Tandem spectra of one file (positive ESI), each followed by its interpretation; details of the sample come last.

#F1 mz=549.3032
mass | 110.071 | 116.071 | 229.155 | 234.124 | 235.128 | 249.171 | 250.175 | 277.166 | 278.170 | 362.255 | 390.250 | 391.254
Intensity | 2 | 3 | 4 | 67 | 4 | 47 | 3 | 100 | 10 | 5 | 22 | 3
label | - | - | C11H21N2O3+ | C12H16N3O2+ | - | C13H21N4O+ | - | C14H21N4O2+ | - | C19H32N5O2+ | C20H32N5O3+ | -
-> Tentative composition C26H41N6O7+. A better scan would help confirm this. (p = 0.74). Retention time: 3.2 min.

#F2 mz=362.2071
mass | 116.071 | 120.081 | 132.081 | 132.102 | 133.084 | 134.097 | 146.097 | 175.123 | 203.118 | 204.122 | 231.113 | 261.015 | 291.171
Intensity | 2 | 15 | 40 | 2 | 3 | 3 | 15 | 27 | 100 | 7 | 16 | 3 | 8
label | - | C8H10N+ | C9H10N+ | - | - | - | C10H12N+ | C11H15N2+ | C12H15N2O+ | - | C13H15N2O2+ | - | C16H23N2O3+ (loss of C3H5NO)
-> Likely formula C19H27N3O4 ([M+H]+, ion C19H28N3O4+). (p = 0.88). Retention time: 3.2 min.

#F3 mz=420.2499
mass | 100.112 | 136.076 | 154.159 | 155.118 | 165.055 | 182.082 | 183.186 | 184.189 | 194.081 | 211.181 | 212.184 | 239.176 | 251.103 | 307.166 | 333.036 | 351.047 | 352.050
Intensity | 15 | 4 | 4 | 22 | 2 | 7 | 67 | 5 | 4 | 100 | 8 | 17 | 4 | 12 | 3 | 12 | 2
label | C6H14N+ | - | C10H20N+ | C8H15N2O+ | - | C9H12NO3+ | C11H23N2+ | - | - | C12H23N2O+ | - | C13H23N2O2+ | - | C16H23N2O4+ | - | - | -
-> Tentative composition C22H34N3O5+. (p = 0.64). Retention time: 3.2 min.

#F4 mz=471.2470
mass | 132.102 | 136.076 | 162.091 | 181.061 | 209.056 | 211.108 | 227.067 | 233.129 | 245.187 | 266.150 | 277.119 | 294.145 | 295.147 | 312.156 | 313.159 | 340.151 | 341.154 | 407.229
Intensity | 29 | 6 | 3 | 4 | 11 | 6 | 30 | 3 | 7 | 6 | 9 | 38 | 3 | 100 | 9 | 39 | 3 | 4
label | C6H14NO2+ | C8H10NO+ | - | - | C9H9N2O4+ | C10H15N2O3+ | C9H11N2O5+ | - | C12H25N2O3+ | C13H20N3O3+ | C14H17N2O4+ | C14H20N3O4+ | - | C14H22N3O5+ | - | C15H22N3O6+ | - | C20H31N4O5+ (loss of CH2O2 + H2O)
-> Tentative composition C21H35N4O8+. (p = 0.58). Retention time: 3.3 min.

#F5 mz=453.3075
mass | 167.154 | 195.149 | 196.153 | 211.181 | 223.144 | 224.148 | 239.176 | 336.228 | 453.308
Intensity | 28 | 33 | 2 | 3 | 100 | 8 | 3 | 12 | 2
label | C10H19N2+ | C11H19N2O+ | - | - | C12H19N2O2+ | - | - | C18H30N3O3+ | C23H41N4O5+ (precursor)
-> Likely formula C23H40N4O5 ([M+H]+, ion C23H41N4O5+). (p = 0.73). Retention time: 3.3 min.

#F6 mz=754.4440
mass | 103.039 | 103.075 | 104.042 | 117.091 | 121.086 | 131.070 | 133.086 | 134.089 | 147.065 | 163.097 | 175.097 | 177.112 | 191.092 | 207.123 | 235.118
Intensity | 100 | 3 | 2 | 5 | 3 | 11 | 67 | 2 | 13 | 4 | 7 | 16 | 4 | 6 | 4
label | C4H7O3+ | - | - | C6H13O2+ | - | C6H11O3+ | C6H13O3+ | - | C6H11O4+ | C7H15O4+ | C8H15O4+ | C8H17O4+ | - | C9H19O5+ | -
-> Likely formula C32H64O18 ([M+NH4]+, ion C32H68NO18+). (p = 0.87). Retention time: 3.3 min.

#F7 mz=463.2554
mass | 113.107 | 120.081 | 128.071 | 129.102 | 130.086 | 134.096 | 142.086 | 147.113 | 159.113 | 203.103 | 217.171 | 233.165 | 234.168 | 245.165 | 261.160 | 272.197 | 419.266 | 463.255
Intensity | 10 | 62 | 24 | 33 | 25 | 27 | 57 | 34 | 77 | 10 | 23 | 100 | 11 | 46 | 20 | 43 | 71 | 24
label | C6H13N2+ | C8H10N+ | C6H10NO2+ | C6H13N2O+ | C6H12NO2+ | C9H12N+ | C7H12NO2+ | C6H15N2O2+ | C7H15N2O2+ | C8H15N2O4+ | C14H21N2+ | C14H21N2O+ | - | C15H21N2O+ | C15H21N2O2+ | C13H26N3O3+ | C22H35N4O4+ (loss of CO2) | C23H35N4O6+ (precursor)
-> Tentative composition C23H35N4O6+. Another ion of the same compound would help confirm this. (p = 0.52). Retention time: 3.3 min.

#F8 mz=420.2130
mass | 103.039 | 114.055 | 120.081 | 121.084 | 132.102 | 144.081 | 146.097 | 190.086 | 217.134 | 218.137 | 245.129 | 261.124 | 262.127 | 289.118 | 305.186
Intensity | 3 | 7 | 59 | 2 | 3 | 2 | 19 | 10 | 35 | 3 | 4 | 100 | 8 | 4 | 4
label | - | C5H8NO2+ | C8H10N+ | - | - | - | C10H12N+ | C11H12NO2+ | C13H17N2O+ | - | C14H17N2O2+ | C14H17N2O3+ | - | - | -
-> Likely formula C21H29N3O6 ([M+H]+, ion C21H30N3O6+). (p = 0.89). Retention time: 3.4 min.

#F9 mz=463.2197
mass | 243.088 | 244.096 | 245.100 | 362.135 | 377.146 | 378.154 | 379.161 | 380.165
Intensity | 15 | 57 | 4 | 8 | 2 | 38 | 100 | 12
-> Ranked ion formulas (unconfirmed): C22H31N4O7+, score 0.11. Retention time: 3.4 min.

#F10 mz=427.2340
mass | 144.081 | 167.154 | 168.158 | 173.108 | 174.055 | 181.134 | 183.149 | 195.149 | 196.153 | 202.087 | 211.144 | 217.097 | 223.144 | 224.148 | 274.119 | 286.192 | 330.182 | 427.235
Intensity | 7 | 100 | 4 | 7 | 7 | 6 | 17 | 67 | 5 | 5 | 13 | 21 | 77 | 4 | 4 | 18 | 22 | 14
label | C10H10N+ | C10H19N2+ | - | C11H13N2+ | C10H8NO2+ | C10H17N2O+ | C10H19N2O+ | C11H19N2O+ | - | C12H12NO2+ | C11H19N2O2+ | C12H13N2O2+ | C12H19N2O2+ | - | C14H16N3O3+ | C17H24N3O+ | C18H24N3O3+ (loss of C5H7NO) | C23H31N4O4+ (precursor)
-> Tentative composition C23H31N4O4+. (p = 0.65). Retention time: 3.4 min.

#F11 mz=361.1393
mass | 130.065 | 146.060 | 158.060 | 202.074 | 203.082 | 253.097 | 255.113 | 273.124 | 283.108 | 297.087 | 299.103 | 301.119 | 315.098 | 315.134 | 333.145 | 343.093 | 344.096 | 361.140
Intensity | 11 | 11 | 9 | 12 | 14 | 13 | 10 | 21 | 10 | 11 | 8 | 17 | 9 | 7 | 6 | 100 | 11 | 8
label | C9H8N+ | C9H8NO+ | C10H8NO+ | C11H10N2O2+• | C11H11N2O2+ | C15H13N2O2+ | C15H15N2O2+ | C15H17N2O3+ (loss of C3H4O3) | C16H15N2O3+ (loss of C2H6O3) | C16H13N2O4+ (loss of C2H8O2) | C16H15N2O4+ (loss of C2H6O2) | C16H17N2O4+ (loss of C2H4O2) | C16H15N2O5+ (loss of C2H6O) | C17H19N2O4+ (loss of CH2O2) | C17H21N2O5+ (loss of CO) | - | - | C18H21N2O6+ (precursor)
-> Likely formula C18H20N2O6 ([M+H]+, ion C18H21N2O6+). (p = 0.83). Retention time: 3.5 min.

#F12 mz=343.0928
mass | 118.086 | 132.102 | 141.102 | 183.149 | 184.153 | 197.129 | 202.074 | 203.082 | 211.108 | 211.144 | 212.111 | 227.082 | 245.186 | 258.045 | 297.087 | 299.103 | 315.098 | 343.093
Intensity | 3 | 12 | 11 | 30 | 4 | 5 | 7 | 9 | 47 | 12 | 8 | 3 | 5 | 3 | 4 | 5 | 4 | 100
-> Reads as metal adduct ion. (p = 0.52). Retention time: 3.5 min.

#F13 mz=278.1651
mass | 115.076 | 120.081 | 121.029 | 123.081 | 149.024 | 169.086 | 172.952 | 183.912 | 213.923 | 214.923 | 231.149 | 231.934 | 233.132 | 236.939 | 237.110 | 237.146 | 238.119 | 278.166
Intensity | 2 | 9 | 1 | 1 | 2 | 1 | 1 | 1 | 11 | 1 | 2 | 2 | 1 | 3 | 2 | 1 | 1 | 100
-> By mass alone: 120.081 C8H10N+, 115.076 C6H11O2+. Retention time: 3.6 min.

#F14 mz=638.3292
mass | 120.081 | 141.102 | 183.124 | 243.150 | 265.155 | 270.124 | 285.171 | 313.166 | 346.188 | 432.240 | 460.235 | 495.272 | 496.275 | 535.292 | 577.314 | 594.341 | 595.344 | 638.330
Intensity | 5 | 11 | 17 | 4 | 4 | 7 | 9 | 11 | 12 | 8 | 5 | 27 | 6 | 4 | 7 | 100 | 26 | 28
label | C8H10N+ | C7H13N2O+ | C8H15N4O+ | - | C14H21N2O3+ | C15H16N3O2+ | C16H21N4O+ | C17H21N4O2+ | C17H24N5O3+ | C25H30N5O2+ | C26H30N5O3+ | C26H35N6O4+ | - | - | C31H41N6O5+ (loss of CH3NO2) | C31H44N7O5+ (loss of CO2) | - | C32H44N7O7+ (precursor)
-> Tentative composition C32H44N7O7+. (p = 0.69). Retention time: 3.9 min.

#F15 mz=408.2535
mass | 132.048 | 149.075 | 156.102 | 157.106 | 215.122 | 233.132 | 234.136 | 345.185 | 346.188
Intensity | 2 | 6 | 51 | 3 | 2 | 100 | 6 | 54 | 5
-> Ranked ion formulas (unconfirmed): C26H34NO3+, score 0.86. If right, neutral C26H33NO3, [M+H]+. Assuming C26H34NO3+: fragment formulas: 345.185 C24H25O2+, 233.132 C18H17+, 156.102 C8H14NO2+. Retention time: 4.0 min.

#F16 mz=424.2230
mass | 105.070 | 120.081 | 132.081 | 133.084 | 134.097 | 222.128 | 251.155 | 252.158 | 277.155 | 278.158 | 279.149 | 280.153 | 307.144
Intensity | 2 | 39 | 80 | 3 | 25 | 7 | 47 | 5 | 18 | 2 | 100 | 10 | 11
label | - | C8H10N+ | C9H10N+ | - | C9H12N+ | C16H16N+ | C17H19N2+ | - | C15H21N2O3+ | - | C18H19N2O+ | - | C19H19N2O2+
-> Likely formula C24H29N3O4 ([M+H]+, ion C24H30N3O4+). (p = 0.85). Retention time: 4.3 min.

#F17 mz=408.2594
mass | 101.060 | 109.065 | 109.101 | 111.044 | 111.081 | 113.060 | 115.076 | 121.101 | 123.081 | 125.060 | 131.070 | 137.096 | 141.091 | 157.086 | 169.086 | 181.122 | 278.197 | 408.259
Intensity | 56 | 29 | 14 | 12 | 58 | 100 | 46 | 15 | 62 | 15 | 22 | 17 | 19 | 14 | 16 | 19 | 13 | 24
label | C5H9O2+ | C7H9O+ | C8H13+ | C6H7O2+ | C7H11O+ | C6H9O2+ | C6H11O2+ | C9H13+ | C8H11O+ | C7H9O2+ | C6H11O3+ | C9H13O+ | C8H13O2+ | C8H13O3+ | C9H13O3+ | C11H17O2+ | C13H28NO5+ | C19H38NO8+ (precursor)
-> Likely formula C19H34O8 ([M+NH4]+, ion C19H38NO8+). (p = 0.76). Retention time: 4.8 min.

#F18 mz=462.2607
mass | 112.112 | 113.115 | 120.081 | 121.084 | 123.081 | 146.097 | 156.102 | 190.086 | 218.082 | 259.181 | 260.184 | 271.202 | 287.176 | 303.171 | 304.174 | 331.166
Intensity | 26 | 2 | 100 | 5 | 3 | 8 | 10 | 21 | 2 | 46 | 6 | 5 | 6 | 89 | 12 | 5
label | C7H14N+ | - | C8H10N+ | - | - | C10H12N+ | C8H14NO2+ | C11H12NO2+ | - | C16H23N2O+ | - | C14H27N2O3+ | C17H23N2O2+ | C17H23N2O3+ | - | C18H23N2O4+
-> Likely formula C24H35N3O6 ([M+H]+, ion C24H36N3O6+). (p = 0.87). Retention time: 5.0 min.

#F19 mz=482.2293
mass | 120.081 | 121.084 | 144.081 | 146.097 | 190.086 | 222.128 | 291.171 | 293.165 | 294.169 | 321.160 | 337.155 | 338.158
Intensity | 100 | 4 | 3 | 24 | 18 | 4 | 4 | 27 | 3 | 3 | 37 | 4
label | C8H10N+ | - | - | C10H12N+ | C11H12NO2+ | - | - | C19H21N2O+ | - | - | C20H21N2O3+ | -
-> Likely formula C26H31N3O6 ([M+H]+, ion C26H32N3O6+). (p = 0.87). Retention time: 5.0 min.

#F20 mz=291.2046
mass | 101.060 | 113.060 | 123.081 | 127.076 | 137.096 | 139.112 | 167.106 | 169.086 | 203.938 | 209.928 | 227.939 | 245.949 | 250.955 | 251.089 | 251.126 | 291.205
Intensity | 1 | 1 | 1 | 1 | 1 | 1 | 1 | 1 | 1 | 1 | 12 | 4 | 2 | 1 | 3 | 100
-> By mass alone: 139.112 C9H15O+, 127.076 C7H11O2+, 123.081 C8H11O+, 113.060 C6H9O2+, 101.060 C5H9O2+. Retention time: 5.6 min.

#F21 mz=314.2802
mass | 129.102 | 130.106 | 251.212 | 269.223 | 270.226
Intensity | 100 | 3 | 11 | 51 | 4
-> Neutral losses: C2H7N to 269.223. Ranked ion formulas (unconfirmed): C17H36N3O2+, score 0.64. If right, neutral C17H35N3O2, [M+H]+. Assuming C17H36N3O2+: peaks explained: 269.223 C15H29N2O2+, 251.212 C15H27N2O+, 129.102 C6H13N2O+. Retention time: 5.6 min.

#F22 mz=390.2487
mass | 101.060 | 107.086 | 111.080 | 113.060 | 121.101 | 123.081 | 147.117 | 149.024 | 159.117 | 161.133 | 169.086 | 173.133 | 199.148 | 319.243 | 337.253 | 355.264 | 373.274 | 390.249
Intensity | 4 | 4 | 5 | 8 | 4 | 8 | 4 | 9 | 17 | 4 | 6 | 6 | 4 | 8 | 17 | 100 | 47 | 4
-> Tentative composition C19H36NO7+. A better scan would help confirm this. Some main peaks are unassigned, so the spectrum may be mixed. Retention time: 6.1 min.

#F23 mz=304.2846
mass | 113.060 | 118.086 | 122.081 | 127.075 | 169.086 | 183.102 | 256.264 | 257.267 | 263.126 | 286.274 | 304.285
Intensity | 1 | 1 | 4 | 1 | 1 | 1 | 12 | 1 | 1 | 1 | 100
label | C6H9O2+ | C5H12NO2+ | C4H12NO3+ | C7H11O2+ | - | - | C16H34NO+ (loss of CH4O2) | - | - | C17H36NO2+ (loss of H2O) | C17H38NO3+ (precursor)
-> Tentatively N,N-bis(2-hydroxyethyl)tridecan-1-amine oxide, CCCCCCCCCCCCC[N+]([O-])(CCO)CCO or a related isomer (C17H37NO3, [M+H]+). Class: Organonitrogen compounds. (p = 0.68). Retention time: 6.1 min.
Chance of each structure for C17H37NO3 [M+H]+: N,N-bis(2-hydroxyethyl)tridecan-1-amine oxide, CCCCCCCCCCCCC[N+]([O-])(CCO)CCO: 0.68; something else: 0.32

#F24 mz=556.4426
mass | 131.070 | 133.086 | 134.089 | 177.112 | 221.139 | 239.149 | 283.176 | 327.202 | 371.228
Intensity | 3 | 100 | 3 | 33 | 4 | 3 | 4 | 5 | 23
label | - | C6H13O3+ | - | C8H17O4+ | C10H21O5+ | - | C12H27O7+ | C14H31O8+ | C16H35O9+
-> Tentatively Octaethylene glycol monododecyl ether, CCCCCCCCCCCCOCCOCCOCCOCCOCCOCCOCCOCCO or a related isomer (C28H58O9, [M+NH4]+). (p = 0.68). Retention time: 7.8 min.
Chance of each structure for C28H58O9 [M+NH4]+: Octaethylene glycol monododecyl ether, CCCCCCCCCCCCOCCOCCOCCOCCOCCOCCOCCOCCO: 0.68; something else: 0.32

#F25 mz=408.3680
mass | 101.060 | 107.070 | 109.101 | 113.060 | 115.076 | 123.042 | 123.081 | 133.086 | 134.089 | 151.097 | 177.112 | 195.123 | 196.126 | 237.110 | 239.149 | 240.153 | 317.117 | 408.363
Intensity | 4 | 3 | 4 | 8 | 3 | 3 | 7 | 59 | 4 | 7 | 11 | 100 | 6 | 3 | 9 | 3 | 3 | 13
label | C5H9O2+ | - | C8H13+ | C6H9O2+ | - | - | C8H11O+ | - | - | C6H15O4+ | - | C8H19O5+ | - | - | - | - | - | -
-> Tentatively 2-[2-[2-(2-tetradecoxyethoxy)ethoxy]ethoxy]ethanol, CCCCCCCCCCCCCCOCCOCCOCCOCCO or a related isomer (C22H46O5, [M+NH4]+). (p = 0.69). Retention time: 7.8 min.
Chance of each structure for C22H46O5 [M+NH4]+: 2-[2-[2-(2-tetradecoxyethoxy)ethoxy]ethoxy]ethanol, CCCCCCCCCCCCCCOCCOCCOCCOCCO: 0.69; something else: 0.31

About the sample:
Species: Flavobacterium sp. GV069
MS platform: Q Exactive
Strain: Flavobacterium sp. GV069
Extract: methanol-water (1:1)
Method: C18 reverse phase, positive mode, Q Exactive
Medium: R2A
Material: culture supernatant
Study: Populus trees 153 microbial isolates
Keywords: Populus tree, Plant-microbiome
Repository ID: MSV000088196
